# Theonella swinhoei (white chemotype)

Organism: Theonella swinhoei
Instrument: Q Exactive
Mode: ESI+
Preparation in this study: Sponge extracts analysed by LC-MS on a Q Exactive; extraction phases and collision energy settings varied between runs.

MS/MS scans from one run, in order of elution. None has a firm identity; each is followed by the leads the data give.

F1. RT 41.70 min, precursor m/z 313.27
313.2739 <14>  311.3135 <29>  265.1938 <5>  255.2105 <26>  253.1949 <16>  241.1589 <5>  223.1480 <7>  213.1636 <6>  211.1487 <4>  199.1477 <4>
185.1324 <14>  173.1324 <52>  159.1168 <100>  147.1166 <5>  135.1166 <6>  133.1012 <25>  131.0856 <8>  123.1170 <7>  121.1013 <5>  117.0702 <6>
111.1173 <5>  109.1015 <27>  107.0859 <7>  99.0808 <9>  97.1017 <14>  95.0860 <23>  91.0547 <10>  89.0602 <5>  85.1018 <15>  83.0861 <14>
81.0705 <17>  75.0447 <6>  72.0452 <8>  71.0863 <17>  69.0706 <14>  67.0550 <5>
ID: Small ions: 111.1173 C8H15+, 109.1015 C8H13+, 107.0859 C8H11+, 99.0808 C6H11O+, 97.1017 C7H13+, 95.0860 C7H11+, 91.0547 C7H7+, 85.1018 C6H13+, 83.0861 C6H11+, 81.0705 C6H9+, 75.0447 C3H7O2+, 72.0452 C3H6NO+, 71.0863 C5H11+, 69.0706 C5H9+, 67.0550 C5H7+. No formula scored well. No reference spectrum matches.

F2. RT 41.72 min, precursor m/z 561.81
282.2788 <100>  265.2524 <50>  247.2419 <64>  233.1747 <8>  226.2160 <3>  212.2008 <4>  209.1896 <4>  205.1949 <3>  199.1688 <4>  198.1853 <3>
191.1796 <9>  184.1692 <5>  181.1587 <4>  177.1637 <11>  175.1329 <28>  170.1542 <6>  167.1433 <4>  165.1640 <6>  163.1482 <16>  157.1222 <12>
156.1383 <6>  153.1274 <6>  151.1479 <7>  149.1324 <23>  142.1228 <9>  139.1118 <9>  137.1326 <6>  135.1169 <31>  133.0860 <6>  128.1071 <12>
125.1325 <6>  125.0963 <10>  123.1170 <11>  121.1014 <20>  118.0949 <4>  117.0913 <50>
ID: Small ions: 165.1640 C12H21+, 163.1482 C12H19+, 149.1324 C11H17+, 137.1326 C10H17+, 135.1169 C10H15+, 125.1325 C9H17+, 123.1170 C9H15+, 121.1014 C9H13+, 117.0913 C6H13O2+. No formula scored well. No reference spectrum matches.

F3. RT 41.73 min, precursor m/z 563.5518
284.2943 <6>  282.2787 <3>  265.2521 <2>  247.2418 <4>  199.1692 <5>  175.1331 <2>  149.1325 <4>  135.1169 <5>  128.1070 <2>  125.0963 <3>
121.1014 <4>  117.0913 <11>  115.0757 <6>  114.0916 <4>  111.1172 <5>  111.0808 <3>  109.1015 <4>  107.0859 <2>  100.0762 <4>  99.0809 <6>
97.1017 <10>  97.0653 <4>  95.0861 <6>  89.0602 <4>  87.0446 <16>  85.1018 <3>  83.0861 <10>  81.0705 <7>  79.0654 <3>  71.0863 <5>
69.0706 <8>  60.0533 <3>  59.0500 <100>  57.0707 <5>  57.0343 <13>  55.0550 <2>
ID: Small ions: 135.1169 C10H15+, 117.0913 C6H13O2+, 115.0757 C6H11O2+, 111.1172 C8H15+, 99.0809 C6H11O+, 97.1017 C7H13+, 95.0861 C7H11+, 87.0446 C4H7O2+, 83.0861 C6H11+, 81.0705 C6H9+, 71.0863 C5H11+, 69.0706 C5H9+, 59.0500 C3H7O+, 57.0707 C4H9+, 57.0343 C3H5O+. No formula scored well. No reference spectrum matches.

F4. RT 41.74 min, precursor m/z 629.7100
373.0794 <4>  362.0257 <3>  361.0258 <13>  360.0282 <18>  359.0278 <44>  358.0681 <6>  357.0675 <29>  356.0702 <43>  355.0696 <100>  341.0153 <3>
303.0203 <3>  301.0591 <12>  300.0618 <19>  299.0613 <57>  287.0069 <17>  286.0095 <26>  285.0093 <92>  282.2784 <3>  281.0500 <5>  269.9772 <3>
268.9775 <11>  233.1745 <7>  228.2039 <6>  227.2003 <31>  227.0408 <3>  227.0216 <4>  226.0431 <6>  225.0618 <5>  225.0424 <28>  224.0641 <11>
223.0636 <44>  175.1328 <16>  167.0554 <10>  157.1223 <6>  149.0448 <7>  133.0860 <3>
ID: Likely siloxane background ion. Estimated probability 0.95.

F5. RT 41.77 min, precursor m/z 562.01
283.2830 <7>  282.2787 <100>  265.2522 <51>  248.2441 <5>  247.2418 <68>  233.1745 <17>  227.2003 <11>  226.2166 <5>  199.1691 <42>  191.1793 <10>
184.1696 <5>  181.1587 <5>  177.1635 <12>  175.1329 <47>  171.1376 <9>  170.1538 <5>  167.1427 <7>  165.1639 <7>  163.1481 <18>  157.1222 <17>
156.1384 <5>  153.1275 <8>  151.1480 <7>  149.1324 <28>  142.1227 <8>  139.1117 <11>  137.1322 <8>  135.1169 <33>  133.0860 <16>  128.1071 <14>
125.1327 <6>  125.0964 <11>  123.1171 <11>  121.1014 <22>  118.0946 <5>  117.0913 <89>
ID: Small ions: 165.1639 C12H21+, 135.1169 C10H15+, 125.1327 C9H17+, 125.0964 C8H13O+, 123.1171 C9H15+, 121.1014 C9H13+, 117.0913 C6H13O2+. No formula scored well. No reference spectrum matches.

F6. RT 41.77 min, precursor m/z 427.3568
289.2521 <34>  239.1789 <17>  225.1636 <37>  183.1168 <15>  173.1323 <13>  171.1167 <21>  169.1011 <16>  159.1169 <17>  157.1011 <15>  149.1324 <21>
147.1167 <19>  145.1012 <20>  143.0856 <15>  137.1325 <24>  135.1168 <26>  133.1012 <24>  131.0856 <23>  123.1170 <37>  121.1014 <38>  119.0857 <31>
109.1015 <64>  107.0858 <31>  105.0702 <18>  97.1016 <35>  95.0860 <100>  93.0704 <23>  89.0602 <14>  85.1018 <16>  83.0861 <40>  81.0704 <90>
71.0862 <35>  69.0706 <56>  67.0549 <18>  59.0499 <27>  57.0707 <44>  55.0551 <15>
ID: Small ions: 159.1169 C12H15+, 145.1012 C11H13+, 143.0856 C11H11+, 137.1325 C10H17+, 135.1168 C10H15+, 131.0856 C10H11+, 123.1170 C9H15+, 121.1014 C9H13+, 119.0857 C9H11+, 109.1015 C8H13+, 107.0858 C8H11+, 105.0702 C8H9+, 97.1016 C7H13+, 95.0860 C7H11+, 93.0704 C7H9+, 89.0602 C4H9O2+, 85.1018 C6H13+, 83.0861 C6H11+, 81.0704 C6H9+, 71.0862 C5H11+, 69.0706 C5H9+, 67.0549 C5H7+, 59.0499 C3H7O+, 57.0707 C4H9+, 55.0551 C4H7+. No formula scored well. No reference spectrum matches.

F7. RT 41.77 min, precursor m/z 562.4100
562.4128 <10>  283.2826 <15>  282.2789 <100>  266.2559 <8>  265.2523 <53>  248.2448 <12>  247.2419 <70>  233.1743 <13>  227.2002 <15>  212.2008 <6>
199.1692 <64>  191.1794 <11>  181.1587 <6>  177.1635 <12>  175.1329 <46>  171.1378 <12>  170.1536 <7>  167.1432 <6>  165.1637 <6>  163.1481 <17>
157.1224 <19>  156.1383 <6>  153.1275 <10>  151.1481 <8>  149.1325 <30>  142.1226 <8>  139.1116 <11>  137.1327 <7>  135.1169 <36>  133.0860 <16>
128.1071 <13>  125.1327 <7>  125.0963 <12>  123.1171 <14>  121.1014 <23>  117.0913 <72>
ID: Small ions: 151.1481 C11H19+, 149.1325 C11H17+, 137.1327 C10H17+, 135.1169 C10H15+, 125.1327 C9H17+, 123.1171 C9H15+, 121.1014 C9H13+, 117.0913 C6H13O2+. No formula scored well. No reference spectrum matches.

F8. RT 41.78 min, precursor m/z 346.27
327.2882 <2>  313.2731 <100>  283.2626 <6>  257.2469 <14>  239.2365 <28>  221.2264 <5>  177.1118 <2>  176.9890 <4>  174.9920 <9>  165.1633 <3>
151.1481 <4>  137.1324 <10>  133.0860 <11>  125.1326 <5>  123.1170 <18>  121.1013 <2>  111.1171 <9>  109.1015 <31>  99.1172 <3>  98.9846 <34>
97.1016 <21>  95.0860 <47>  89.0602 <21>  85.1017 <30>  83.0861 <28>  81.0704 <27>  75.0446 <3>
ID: Small ions: 125.1326 C9H17+, 123.1170 C9H15+, 111.1171 C8H15+, 109.1015 C8H13+, 97.1016 C7H13+, 95.0860 C7H11+, 89.0602 C4H9O2+, 85.1017 C6H13+, 83.0861 C6H11+, 81.0704 C6H9+. No formula scored well. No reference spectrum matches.

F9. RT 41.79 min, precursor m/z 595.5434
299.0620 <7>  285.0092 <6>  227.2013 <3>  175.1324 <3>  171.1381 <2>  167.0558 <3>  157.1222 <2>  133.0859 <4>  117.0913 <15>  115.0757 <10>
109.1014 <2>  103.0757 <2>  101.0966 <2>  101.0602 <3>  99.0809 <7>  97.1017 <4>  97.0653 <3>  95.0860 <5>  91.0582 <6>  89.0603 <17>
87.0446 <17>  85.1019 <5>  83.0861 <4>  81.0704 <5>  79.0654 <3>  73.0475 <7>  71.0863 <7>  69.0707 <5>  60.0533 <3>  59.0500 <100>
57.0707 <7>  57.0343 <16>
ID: Small ions: 117.0913 C6H13O2+, 115.0757 C6H11O2+, 99.0809 C6H11O+, 89.0603 C4H9O2+, 87.0446 C4H7O2+, 81.0704 C6H9+, 71.0863 C5H11+, 59.0500 C3H7O+, 57.0707 C4H9+, 57.0343 C3H5O+. No formula scored well. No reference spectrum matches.

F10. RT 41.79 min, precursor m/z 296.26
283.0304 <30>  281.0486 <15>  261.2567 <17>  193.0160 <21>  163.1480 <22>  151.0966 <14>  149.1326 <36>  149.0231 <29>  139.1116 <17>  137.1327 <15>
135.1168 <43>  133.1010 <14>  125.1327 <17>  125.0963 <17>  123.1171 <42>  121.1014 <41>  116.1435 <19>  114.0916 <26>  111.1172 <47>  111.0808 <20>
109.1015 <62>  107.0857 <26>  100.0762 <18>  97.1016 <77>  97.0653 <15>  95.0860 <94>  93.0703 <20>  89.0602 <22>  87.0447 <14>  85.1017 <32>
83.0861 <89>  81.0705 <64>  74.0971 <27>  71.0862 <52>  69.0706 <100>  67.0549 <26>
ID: Small ions: 149.1326 C11H17+, 137.1327 C10H17+, 135.1168 C10H15+, 125.1327 C9H17+, 123.1171 C9H15+, 121.1014 C9H13+, 116.1435 C7H18N+, 114.0916 C6H12NO+, 111.1172 C8H15+, 111.0808 C7H11O+, 109.1015 C8H13+, 107.0857 C8H11+, 100.0762 C5H10NO+, 97.1016 C7H13+, 97.0653 C6H9O+, 95.0860 C7H11+, 93.0703 C7H9+, 89.0602 C4H9O2+, 87.0447 C4H7O2+, 85.1017 C6H13+, 83.0861 C6H11+, 81.0705 C6H9+, 74.0971 C4H12N+, 71.0862 C5H11+, 69.0706 C5H9+, 67.0549 C5H7+. No formula scored well. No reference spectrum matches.

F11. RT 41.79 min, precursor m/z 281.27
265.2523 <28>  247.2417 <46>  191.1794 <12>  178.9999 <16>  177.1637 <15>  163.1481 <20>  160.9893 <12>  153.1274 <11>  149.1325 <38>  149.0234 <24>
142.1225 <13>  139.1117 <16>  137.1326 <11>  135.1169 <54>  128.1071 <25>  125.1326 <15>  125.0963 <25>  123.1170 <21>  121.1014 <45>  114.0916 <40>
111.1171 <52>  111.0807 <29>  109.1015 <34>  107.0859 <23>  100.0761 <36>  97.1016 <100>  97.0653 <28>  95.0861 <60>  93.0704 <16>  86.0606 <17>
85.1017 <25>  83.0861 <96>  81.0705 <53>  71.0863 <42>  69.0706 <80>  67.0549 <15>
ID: Small ions: 81.0705 C6H9+, 71.0863 C5H11+, 69.0706 C5H9+, 67.0549 C5H7+. No formula scored well. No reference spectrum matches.

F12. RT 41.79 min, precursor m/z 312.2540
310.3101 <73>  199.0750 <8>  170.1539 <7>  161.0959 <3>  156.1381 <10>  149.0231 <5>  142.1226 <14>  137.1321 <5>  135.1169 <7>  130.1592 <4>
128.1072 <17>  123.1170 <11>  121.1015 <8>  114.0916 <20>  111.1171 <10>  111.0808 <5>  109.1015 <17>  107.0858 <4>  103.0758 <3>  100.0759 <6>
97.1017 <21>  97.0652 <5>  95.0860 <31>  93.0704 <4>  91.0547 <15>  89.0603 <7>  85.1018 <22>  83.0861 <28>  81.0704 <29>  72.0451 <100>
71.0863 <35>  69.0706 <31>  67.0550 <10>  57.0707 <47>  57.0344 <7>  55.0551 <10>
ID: Small ions: 135.1169 C10H15+, 123.1170 C9H15+, 121.1015 C9H13+, 114.0916 C6H12NO+, 111.1171 C8H15+, 109.1015 C8H13+, 100.0759 C5H10NO+, 97.1017 C7H13+, 97.0652 C6H9O+, 95.0860 C7H11+, 91.0547 C7H7+, 89.0603 C4H9O2+, 85.1018 C6H13+, 83.0861 C6H11+, 81.0704 C6H9+, 72.0451 C3H6NO+, 71.0863 C5H11+, 69.0706 C5H9+, 67.0550 C5H7+, 57.0707 C4H9+, 57.0344 C3H5O+, 55.0551 C4H7+. No formula scored well. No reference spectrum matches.

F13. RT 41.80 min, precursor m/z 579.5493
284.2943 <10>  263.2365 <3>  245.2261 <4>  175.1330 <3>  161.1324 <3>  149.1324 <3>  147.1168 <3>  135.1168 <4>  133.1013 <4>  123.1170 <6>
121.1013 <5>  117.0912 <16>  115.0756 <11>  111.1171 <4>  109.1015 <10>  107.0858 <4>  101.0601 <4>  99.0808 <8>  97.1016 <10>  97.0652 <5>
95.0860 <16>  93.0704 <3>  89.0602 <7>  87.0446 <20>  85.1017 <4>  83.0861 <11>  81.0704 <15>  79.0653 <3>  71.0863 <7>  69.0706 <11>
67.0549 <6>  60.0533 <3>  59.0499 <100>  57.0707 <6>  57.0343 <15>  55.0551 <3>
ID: Small ions: 123.1170 C9H15+, 121.1013 C9H13+, 115.0756 C6H11O2+, 109.1015 C8H13+, 99.0808 C6H11O+, 97.1016 C7H13+, 97.0652 C6H9O+, 95.0860 C7H11+, 89.0602 C4H9O2+, 87.0446 C4H7O2+, 83.0861 C6H11+, 81.0704 C6H9+, 71.0863 C5H11+, 69.0706 C5H9+, 67.0549 C5H7+, 59.0499 C3H7O+, 57.0707 C4H9+, 57.0343 C3H5O+. No formula scored well. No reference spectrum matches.

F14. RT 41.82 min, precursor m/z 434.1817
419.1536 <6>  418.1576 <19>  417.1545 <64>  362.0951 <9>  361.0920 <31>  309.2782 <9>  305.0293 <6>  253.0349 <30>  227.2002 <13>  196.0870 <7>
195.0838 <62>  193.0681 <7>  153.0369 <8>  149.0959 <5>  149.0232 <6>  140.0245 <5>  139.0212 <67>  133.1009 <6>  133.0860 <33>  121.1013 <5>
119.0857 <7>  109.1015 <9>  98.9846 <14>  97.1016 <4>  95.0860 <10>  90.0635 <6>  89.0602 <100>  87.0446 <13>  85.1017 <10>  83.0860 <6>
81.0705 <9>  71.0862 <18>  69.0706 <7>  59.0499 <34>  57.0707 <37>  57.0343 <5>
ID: Small ions: 119.0857 C9H11+, 109.1015 C8H13+, 95.0860 C7H11+, 89.0602 C4H9O2+, 87.0446 C4H7O2+, 85.1017 C6H13+, 83.0860 C6H11+, 81.0705 C6H9+, 71.0862 C5H11+, 69.0706 C5H9+, 59.0499 C3H7O+, 57.0707 C4H9+. No formula scored well. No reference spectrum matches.

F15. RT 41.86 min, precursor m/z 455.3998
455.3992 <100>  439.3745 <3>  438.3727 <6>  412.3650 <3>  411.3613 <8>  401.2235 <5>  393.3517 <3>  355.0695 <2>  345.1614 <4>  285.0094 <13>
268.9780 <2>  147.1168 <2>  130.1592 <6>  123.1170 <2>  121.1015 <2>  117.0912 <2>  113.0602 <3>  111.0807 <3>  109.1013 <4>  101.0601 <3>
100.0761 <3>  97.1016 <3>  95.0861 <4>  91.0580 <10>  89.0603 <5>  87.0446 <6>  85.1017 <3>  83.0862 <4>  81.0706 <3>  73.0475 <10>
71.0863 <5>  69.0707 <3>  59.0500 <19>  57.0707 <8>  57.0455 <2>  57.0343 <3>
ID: Small ions: 147.1168 C11H15+, 130.1592 C8H20N+, 123.1170 C9H15+, 121.1015 C9H13+, 113.0602 C6H9O2+, 111.0807 C7H11O+, 109.1013 C8H13+, 101.0601 C5H9O2+, 100.0761 C5H10NO+, 97.1016 C7H13+, 95.0861 C7H11+, 89.0603 C4H9O2+, 87.0446 C4H7O2+, 85.1017 C6H13+, 83.0862 C6H11+, 81.0706 C6H9+, 71.0863 C5H11+, 69.0707 C5H9+, 59.0500 C3H7O+, 57.0707 C4H9+, 57.0455 C2H5N2+, 57.0343 C3H5O+. No formula scored well. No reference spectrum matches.

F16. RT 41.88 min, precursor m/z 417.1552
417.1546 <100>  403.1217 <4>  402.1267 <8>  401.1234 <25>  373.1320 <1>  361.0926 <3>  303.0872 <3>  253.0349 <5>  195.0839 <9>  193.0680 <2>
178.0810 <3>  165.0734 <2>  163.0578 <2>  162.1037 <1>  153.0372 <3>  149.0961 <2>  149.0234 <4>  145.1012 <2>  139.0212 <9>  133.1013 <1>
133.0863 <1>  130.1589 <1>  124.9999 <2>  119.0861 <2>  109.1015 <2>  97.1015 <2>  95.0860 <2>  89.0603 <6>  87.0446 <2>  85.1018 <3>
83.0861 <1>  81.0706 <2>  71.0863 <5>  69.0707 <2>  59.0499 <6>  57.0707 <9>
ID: Small ions: 145.1012 C11H13+, 130.1589 C8H20N+, 119.0861 C9H11+, 109.1015 C8H13+, 97.1015 C7H13+, 95.0860 C7H11+, 89.0603 C4H9O2+, 87.0446 C4H7O2+, 85.1018 C6H13+, 83.0861 C6H11+, 81.0706 C6H9+, 71.0863 C5H11+, 69.0707 C5H9+, 59.0499 C3H7O+, 57.0707 C4H9+. No formula scored well. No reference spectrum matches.
